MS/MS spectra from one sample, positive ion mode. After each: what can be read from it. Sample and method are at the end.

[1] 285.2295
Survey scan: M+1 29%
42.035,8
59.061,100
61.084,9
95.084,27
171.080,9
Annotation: By mass alone: 59.061 C2H7N2+, 42.035 C2H4N+. Ranked ion formulas (unconfirmed): C14H29N4O2+ (score 0.45, explains 75%). tR 218 s. CE 20.

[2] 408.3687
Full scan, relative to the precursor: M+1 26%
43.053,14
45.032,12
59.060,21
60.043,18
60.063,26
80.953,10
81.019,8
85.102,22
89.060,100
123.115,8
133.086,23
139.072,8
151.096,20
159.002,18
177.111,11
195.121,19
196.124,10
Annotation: Tentative composition C22H50NO5+. This spectrum alone may not be enough to confirm it. tR 215 s. CE 20.
Assigned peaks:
m/z 43.053 C3H7+
m/z 45.032 C2H5O+
m/z 81.019 CH5O4+
m/z 85.102 C6H13+
m/z 123.115 C9H15+
m/z 151.096 C6H15O4+
m/z 195.121 C8H19O5+
Candidates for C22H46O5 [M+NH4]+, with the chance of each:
2-[2-[2-(2-tetradecoxyethoxy)ethoxy]ethoxy]ethanol, CCCCCCCCCCCCCCOCCOCCOCCOCCO: 0.16
none of these: 0.84

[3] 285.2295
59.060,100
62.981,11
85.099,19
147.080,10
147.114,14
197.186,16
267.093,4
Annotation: By mass alone: 59.060 C2H7N2+. Ranked ion formulas (unconfirmed): C14H29N4O2+ (score 0.28, explains 68%). tR 200 s. CE 20.

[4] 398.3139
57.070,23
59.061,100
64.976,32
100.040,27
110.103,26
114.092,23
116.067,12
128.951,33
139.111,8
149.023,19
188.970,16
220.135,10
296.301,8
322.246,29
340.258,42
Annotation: By mass alone: 100.040 C4H6NO2+, 59.061 C2H7N2+, 57.070 C4H9+. tR 228 s. CE 20.

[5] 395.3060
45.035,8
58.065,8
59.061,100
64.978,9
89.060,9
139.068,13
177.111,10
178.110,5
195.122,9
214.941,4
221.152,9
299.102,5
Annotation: By mass alone: 89.060 C4H9O2+, 59.061 C2H7N2+, 58.065 C3H8N+, 45.035 C2H5O+. tR 215 s. CE 20.

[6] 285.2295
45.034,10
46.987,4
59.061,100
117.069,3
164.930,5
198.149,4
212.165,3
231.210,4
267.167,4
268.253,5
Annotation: By mass alone: 59.061 C2H7N2+, 45.034 C2H5O+. Ranked ion formulas (unconfirmed): C14H29N4O2+ (score 0.28, explains 65%). tR 196 s. CE 20.

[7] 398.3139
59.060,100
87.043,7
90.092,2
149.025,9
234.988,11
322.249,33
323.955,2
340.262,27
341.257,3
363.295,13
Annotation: By mass alone: 87.043 C4H7O2+, 59.060 C2H7N2+. Ranked ion formulas (unconfirmed): C20H40N5O3+ (score 0.17, explains 88%). tR 217 s. CE 20.

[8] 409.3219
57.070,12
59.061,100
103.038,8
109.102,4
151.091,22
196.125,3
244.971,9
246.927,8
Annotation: By mass alone: 103.038 C4H7O3+, 59.061 C2H7N2+, 57.070 C4H9+. tR 190 s. CE 20.

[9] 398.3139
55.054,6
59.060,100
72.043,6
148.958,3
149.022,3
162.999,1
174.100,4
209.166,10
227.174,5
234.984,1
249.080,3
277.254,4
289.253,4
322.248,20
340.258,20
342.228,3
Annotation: By mass alone: 72.043 C3H6NO+, 59.060 C2H7N2+, 55.054 C4H7+. Ranked ion formulas (unconfirmed): C20H40N5O3+ (score 0.15, explains 86%). tR 232 s. CE 20.

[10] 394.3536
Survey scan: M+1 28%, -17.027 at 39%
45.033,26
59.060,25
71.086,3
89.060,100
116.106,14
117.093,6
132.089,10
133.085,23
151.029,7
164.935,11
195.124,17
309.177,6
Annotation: Tentative composition C21H48NO5+. This spectrum alone may not be enough to confirm it. tR 220 s. CE 20.
Assigned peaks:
m/z 45.033 C2H5O+
m/z 195.124 C8H19O5+
Candidates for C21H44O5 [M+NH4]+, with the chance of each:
2-[2-[2-(2-tridecoxyethoxy)ethoxy]ethoxy]ethanol, CCCCCCCCCCCCCOCCOCCOCCOCCO: 0.11
none of these: 0.89

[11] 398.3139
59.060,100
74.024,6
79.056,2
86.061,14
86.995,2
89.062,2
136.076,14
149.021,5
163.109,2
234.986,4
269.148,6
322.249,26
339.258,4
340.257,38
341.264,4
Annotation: By mass alone: 86.061 C4H8NO+, 74.024 C2H4NO2+, 59.060 C2H7N2+. Ranked ion formulas (unconfirmed): C20H40N5O3+ (score 0.15, explains 89%). tR 188 s. CE 20.

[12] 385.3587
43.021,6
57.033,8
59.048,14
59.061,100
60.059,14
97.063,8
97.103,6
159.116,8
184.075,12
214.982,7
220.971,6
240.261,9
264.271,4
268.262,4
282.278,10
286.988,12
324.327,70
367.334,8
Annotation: By mass alone: 59.061 C2H7N2+, 59.048 C3H7O+, 57.033 C3H5O+. tR 206 s. CE 20.

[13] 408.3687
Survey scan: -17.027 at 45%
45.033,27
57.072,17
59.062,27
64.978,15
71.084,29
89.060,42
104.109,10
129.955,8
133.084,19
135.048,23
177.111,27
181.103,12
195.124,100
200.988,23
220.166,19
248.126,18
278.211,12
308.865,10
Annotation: Tentative composition C22H50NO5+. This spectrum alone may not be enough to confirm it. tR 221 s. CE 20.
Assigned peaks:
m/z 45.033 C2H5O+
m/z 71.084 C5H11+
m/z 195.124 C8H19O5+
Candidates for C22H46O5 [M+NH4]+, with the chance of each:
2-[2-[2-(2-tetradecoxyethoxy)ethoxy]ethoxy]ethanol, CCCCCCCCCCCCCCOCCOCCOCCOCCO: 0.19
none of these: 0.81

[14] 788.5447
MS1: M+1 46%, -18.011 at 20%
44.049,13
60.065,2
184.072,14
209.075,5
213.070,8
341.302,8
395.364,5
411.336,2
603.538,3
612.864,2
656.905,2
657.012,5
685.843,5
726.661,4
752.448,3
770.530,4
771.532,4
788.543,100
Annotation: Mass differences fit H2O to 770.530. By mass alone: 44.049 C2H6N+. tR 220 s. CE 20.

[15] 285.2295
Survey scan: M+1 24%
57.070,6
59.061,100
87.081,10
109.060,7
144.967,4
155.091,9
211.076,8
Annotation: By mass alone: 59.061 C2H7N2+, 57.070 C4H9+. Ranked ion formulas (unconfirmed): C19H29N2+ (score 0.09, explains 48%). tR 224 s. CE 20.

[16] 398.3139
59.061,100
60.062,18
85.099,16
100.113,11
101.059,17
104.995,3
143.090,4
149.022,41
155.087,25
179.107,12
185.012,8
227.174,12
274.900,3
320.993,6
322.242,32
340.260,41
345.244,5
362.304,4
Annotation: By mass alone: 100.113 C6H14N+, 59.061 C2H7N2+. tR 193 s. CE 20.

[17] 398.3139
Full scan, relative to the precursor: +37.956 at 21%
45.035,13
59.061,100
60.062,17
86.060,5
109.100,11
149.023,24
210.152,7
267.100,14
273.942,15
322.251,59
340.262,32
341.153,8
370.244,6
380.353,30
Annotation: By mass alone: 59.061 C2H7N2+, 45.035 C2H5O+. Ranked ion formulas (unconfirmed): C20H40N5O3+ (score 0.14, explains 60%). tR 235 s. CE 20.

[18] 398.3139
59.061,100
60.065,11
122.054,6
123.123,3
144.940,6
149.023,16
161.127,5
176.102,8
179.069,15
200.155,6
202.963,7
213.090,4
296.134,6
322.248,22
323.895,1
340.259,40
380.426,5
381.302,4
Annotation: By mass alone: 59.061 C2H7N2+. Ranked ion formulas (unconfirmed): C20H40N5O3+ (score 0.10, explains 64%). tR 205 s. CE 20.

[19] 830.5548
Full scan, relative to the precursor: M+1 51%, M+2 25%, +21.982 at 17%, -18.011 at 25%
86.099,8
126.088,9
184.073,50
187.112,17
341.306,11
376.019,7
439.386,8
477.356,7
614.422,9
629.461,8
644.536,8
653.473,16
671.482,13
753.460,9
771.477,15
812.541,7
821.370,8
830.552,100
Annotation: Tentative composition C44H81NO11P+. tR 236 s. CE 20.
Assigned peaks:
m/z 184.073 C5H15NO4P+
m/z 187.112 C13H15O+
m/z 341.306 C21H41O3+
m/z 477.356 C29H49O5+
m/z 644.536 C37H75NO5P+
m/z 753.460 C41H70O10P+ (loss of C3H11NO)
m/z 771.477 C41H72O11P+ (loss of C3H9N)
m/z 812.541 C44H79NO10P+ (loss of H2O)
m/z 830.552 precursor

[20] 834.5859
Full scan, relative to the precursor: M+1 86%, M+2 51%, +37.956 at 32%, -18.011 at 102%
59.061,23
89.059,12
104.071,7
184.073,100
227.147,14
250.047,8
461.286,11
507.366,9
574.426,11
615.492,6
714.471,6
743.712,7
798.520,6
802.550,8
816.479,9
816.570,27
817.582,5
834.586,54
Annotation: Mass differences fit H2O to 816.570. By mass alone: 104.071 C4H10NO2+, 89.059 C4H9O2+, 59.061 C2H7N2+. tR 198 s. CE 20.

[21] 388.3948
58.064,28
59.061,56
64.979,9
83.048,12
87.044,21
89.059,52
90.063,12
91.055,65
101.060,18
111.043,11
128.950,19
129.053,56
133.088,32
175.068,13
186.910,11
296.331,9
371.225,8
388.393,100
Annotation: [M]+ of C27H50N; a weak lead is N-Benzyldimethylstearyl ammonium, CCCCCCCCCCCCCCCCCC[N+](C)(C)Cc1ccccc1 or something close to it. Some main peaks are unassigned, so the spectrum may be mixed. The spectrum may be mixed. tR 226 s. CE 20.

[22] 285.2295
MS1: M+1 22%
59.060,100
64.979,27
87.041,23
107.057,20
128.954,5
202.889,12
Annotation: By mass alone: 59.060 C2H7N2+. Ranked ion formulas (unconfirmed): C14H29N4O2+ (score 0.28, explains 64%). tR 204 s. CE 20.

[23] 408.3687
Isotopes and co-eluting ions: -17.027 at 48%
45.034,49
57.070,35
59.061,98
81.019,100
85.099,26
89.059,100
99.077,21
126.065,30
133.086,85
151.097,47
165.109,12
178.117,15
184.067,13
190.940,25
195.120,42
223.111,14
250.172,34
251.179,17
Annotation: Tentative composition C22H50NO5+. This spectrum alone may not be enough to confirm it. tR 233 s. CE 20.
Assigned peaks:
m/z 45.034 C2H5O+
m/z 57.070 C4H9+
m/z 81.019 CH5O4+
m/z 151.097 C6H15O4+
Candidates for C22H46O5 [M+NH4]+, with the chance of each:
2-[2-[2-(2-tetradecoxyethoxy)ethoxy]ethoxy]ethanol, CCCCCCCCCCCCCCOCCOCCOCCOCCO: 0.16
none of these: 0.84

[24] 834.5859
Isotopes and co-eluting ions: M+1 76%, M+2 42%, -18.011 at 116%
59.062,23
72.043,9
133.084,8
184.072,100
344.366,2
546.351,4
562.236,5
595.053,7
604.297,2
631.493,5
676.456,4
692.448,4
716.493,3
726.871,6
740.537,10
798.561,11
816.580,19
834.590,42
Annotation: Mass differences fit H2O to 816.580, 2 H2O to 798.561. By mass alone: 72.043 C3H6NO+, 59.062 C2H7N2+. tR 208 s. CE 20.

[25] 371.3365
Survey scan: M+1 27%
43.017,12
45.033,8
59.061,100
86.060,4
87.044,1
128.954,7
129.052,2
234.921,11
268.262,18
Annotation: By mass alone: 59.061 C2H7N2+, 45.033 C2H5O+, 43.017 C2H3O+. Ranked ion formulas (unconfirmed): C20H43N4O2+ (score 0.40, explains 81%). tR 194 s. CE 20.

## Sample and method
Species named by the depositors: Mesocricetus auratus
MS platform: Agilent 6545 QTOF
Study design: Untargeted lipidomics of Syrian hamster brain across hibernation stages: torpor, arousal and euthermic control. The study uses iterative MS/MS to annotate brain lipids and re-identify a methylated lysophosphatidic acid that increases in torpor.
Run details: material: Brain; chromatography: Reversed phase; Agilent InfinityLab Poroshell 120 EC-C18 (100 x 3mm,2.7um)
Study: Advanced Lipidomics Using UHPLC-ESI-QTOF-MS/MS Reveals Novel Lipids in Hibernating Syrian Hamsters
